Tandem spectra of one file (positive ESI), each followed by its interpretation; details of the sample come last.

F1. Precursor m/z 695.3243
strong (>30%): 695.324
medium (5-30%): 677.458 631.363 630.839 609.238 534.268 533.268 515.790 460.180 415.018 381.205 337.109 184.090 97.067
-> Ion formula probably C33H52NaO14+. This scan alone may not settle the call. RT 5.3 min.

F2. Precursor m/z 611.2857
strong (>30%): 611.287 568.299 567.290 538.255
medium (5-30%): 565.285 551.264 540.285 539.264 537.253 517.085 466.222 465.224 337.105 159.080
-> Likely formula C35H38N4O6 ([M+H]+, ion C35H39N4O6+). RT 6.4 min.

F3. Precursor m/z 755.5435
strong (>30%): 389.267 371.256 [C22H36NaO3+]
medium (5-30%): 390.271 373.264 372.259
weak (<5%): 411.251 405.230 393.236
-> Ion formula probably C44H76NaO8+. Confidence 0.51. RT 7.0 min.

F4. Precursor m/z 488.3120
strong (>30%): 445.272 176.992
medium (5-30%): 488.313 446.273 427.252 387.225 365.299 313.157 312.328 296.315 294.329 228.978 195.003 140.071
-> Ion formula probably C23H48NNaO6P+. RT 7.0 min.

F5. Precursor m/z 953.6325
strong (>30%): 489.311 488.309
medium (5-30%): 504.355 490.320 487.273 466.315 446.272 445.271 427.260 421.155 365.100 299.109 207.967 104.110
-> Tentatively the lipid LPE O-18:1 (C23H48NO6P, [2M+Na]+). Another ion of the same compound would help confirm this. Confidence 0.62. RT 7.0 min.

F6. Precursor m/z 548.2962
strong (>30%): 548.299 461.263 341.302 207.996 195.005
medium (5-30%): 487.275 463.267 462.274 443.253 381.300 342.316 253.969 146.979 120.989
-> Tentatively the lipid LPS 18:0 (C24H48NO9P, [M+Na]+). RT 7.1 min.

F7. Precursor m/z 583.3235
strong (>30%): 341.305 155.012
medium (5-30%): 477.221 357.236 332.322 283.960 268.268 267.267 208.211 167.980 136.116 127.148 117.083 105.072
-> Ion formula probably C27H52O11P+. Another ion of the same compound would help confirm this. RT 7.2 min.

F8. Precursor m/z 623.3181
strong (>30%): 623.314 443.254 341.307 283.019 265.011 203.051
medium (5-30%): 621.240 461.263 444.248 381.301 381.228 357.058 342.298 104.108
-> Ion formula probably C27H53NaO12P+. RT 7.2 min.

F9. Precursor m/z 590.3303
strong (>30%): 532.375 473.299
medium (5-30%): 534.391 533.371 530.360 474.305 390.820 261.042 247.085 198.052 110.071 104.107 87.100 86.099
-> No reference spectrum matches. Formula: undetermined. By mass alone: 110.071 C5H8N3+, 104.107 C5H14NO+. RT 7.4 min.

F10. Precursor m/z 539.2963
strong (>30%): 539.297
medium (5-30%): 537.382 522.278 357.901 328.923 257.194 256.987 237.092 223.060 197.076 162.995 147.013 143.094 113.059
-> Ion formula probably C30H44NaO7+. This scan alone may not settle the call. RT 8.2 min.

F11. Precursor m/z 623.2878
strong (>30%): 623.287 [C35H44ClN2O6+ precursor] 606.285 [C35H43ClN2O5+•] 605.275 [C35H42ClN2O5+ (H2O lost)] 591.259 [C34H40ClN2O5+ (CH4O lost)] 573.251 [C34H38ClN2O4+ (CH6O2 lost)] 546.254 [C34H39ClO4+•] 545.256 [C33H38ClN2O3+ (C2H6O3 lost)]
medium (5-30%): 607.284 535.263 [C33H40ClO4+ (C2H4N2O2 lost)] 515.235 [C33H36ClO3+] 503.227 [C34H32ClN2+] 475.215 [C29H32ClN2O2+] 338.657 302.801
-> Ion formula probably C35H44ClN2O6+. Confidence 0.57. RT 8.6 min.
Chance of each structure for C35H43ClN2O6 [M+H]+: COC1C=CC(C)CN(C)C(=O)CC(O)(C(=O)O)c2ccc3c(c2)N(CC2CCC21)CC1(CCCc2cc(Cl)ccc21)CO3 (9%) | COC1C=CCCCN(C)C(=O)CC(O)(C(=O)O)c2ccc3c(c2)N(CC2CCC21)CC1(CCCc2cc(Cl)ccc21)CO3 (5%) | COC1C=CCC(C)N(C)C(=O)CC(O)(C(=O)O)c2ccc3c(c2)N(CC2CCC21)CC1(CCCc2cc(Cl)ccc21)CO3 (5%) | other (81%)

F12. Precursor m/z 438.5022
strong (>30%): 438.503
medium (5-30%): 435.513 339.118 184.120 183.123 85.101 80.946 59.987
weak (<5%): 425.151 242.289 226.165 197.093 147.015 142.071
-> Ion formula probably C30H64N+. This scan alone may not settle the call. RT 8.8 min.

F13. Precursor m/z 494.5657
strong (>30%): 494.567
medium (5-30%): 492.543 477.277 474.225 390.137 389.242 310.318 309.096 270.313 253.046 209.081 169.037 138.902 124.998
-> Ion formula probably C34H72N+. This scan alone may not settle the call. RT 9.7 min.

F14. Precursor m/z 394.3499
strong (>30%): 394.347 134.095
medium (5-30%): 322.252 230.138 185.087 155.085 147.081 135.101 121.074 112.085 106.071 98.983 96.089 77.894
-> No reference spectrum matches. Formula: undetermined. By mass alone: 155.085 C12H11+, 135.101 C6H15O3+. RT 9.8 min.

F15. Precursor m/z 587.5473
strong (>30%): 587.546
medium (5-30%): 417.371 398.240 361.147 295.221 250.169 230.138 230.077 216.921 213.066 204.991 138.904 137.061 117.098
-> Ion formula probably C36H72N2NaO2+. Another ion of the same compound would help confirm this. RT 10.5 min.

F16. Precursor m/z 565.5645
strong (>30%): 310.311 [C20H40NO+] 282.279 [C18H36NO+]
medium (5-30%): 565.558 327.335 311.310 309.324 300.309 299.306 [C18H39N2O+] 283.282 281.295 [C18H37N2+] 226.955 182.086 180.988 147.014
-> [M+H]+ of C36H72N2O2; a weak lead is N-[2-(hexadecanoylamino)ethyl]octadecanamide, CCCCCCCCCCCCCCCCCC(=O)NCCNC(=O)CCCCCCCCCCCCCCC or something close to it. This scan alone may not settle the call. Confidence 0.69. RT 10.6 min.
Chance of each structure for C36H72N2O2 [M+H]+: N-[2-(hexadecanoylamino)ethyl]octadecanamide, CCCCCCCCCCCCCCCCCC(=O)NCCNC(=O)CCCCCCCCCCCCCCC (69%) | other (31%)

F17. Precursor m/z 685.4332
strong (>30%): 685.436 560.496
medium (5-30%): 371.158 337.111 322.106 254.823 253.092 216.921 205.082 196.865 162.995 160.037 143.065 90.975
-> Composition C42H63NaO4P+; not identified further. Another ion of the same compound would help confirm this. Some main peaks are unassigned, so the spectrum may be mixed. RT 11.1 min.

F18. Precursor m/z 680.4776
strong (>30%): 663.451 [C42H64O4P+ (NH3 lost)] 608.389 607.388 551.326 [C34H48O4P+] 495.265 [C30H40O4P+]
medium (5-30%): 665.457 664.449 [C41H63NO4P+ (CH4 lost)] 609.396 [C37H56NO4P+•] 560.497 553.336 552.331 551.429 496.268 439.207
-> Ion formula probably C42H67NO4P+. Likely class: Organic phosphoric acids and derivatives. Confidence 0.86. RT 11.1 min.

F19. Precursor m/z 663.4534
strong (>30%): 607.385 551.328 [C34H48O4P+] 496.269 495.267 [C30H40O4P+]
medium (5-30%): 663.460 [C42H64O4P+ precursor] 608.391 553.325 552.331 497.269 440.210 [C26H33O4P+•] 439.205 [C26H32O4P+] 383.136 221.148 207.160
-> Likely Tris(2,4-di-tert-butylphenyl)phosphate, CC(C)(C)c1ccc(OP(=O)(Oc2ccc(C(C)(C)C)cc2C(C)(C)C)Oc2ccc(C(C)(C)C)cc2C(C)(C)C)c(C(C)(C)C)c1 (C42H63O4P, [M+H]+). Likely class: Organic phosphoric acids and derivatives. Confidence 0.80. RT 11.1 min.
Chance of each structure for C42H63O4P [M+H]+: Tris(2,4-di-tert-butylphenyl)phosphate, CC(C)(C)c1ccc(OP(=O)(Oc2ccc(C(C)(C)C)cc2C(C)(C)C)Oc2ccc(C(C)(C)C)cc2C(C)(C)C)c(C(C)(C)C)c1 (80%) | other (20%)

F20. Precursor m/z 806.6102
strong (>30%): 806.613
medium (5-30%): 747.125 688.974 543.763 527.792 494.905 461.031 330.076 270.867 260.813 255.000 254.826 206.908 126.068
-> Ion formula probably C45H85NNaO9+. Another ion of the same compound would help confirm this. Some main peaks are unassigned, so the spectrum may be mixed. RT 11.3 min.

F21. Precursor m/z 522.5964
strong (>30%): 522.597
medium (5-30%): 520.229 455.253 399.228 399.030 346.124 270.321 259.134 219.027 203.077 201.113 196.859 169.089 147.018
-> Ion formula probably C36H76N+. RT 11.6 min.

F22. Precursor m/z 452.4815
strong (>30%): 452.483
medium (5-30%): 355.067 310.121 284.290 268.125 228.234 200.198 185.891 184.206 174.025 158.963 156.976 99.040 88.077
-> Ion formula probably C30H62NO+. This scan alone may not settle the call. Some main peaks are unassigned, so the spectrum may be mixed. RT 11.9 min.

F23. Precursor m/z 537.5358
strong (>30%): 282.279 [C18H36NO+]
medium (5-30%): 300.311 299.307 [C18H39N2O+] 283.284 281.295 [C18H37N2+]
-> Likely formula C34H68N2O2 ([M+H]+, ion C34H69N2O2+). This scan alone may not settle the call. Confidence 0.75. RT 12.3 min.
Chance of each structure for C34H68N2O2 [M+H]+: N-[2-(hexadecanoylamino)ethyl]hexadecanamide, CCCCCCCCCCCCCCCC(=O)NCCNC(=O)CCCCCCCCCCCCCCC (26%) | 2-hexyl-N-[2-(2-hexyldecanoylamino)ethyl]decanamide, CCCCCCCCC(CCCCCC)C(=O)NCCNC(=O)C(CCCCCC)CCCCCCCC (4%) | other (70%)

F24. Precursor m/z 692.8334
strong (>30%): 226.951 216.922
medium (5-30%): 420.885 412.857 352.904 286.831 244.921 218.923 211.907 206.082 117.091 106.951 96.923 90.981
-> Likely inorganic or metal-containing ion. Confidence 0.65. RT 13.2 min.

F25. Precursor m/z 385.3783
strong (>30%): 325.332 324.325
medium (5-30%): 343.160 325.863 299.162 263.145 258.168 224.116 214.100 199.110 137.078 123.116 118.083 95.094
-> Ion formula probably C23H49N2O2+. RT 13.2 min.

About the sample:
Species named by the depositors: Porites
Mass spectrometer: maXis
Study design: Metabolomics of coral and algal interface samples, with Porites coral listed as the organism. Blanks and pooled QC runs are included.
Method: maXis QTOF
Dataset: Coral Interface Metabolomics
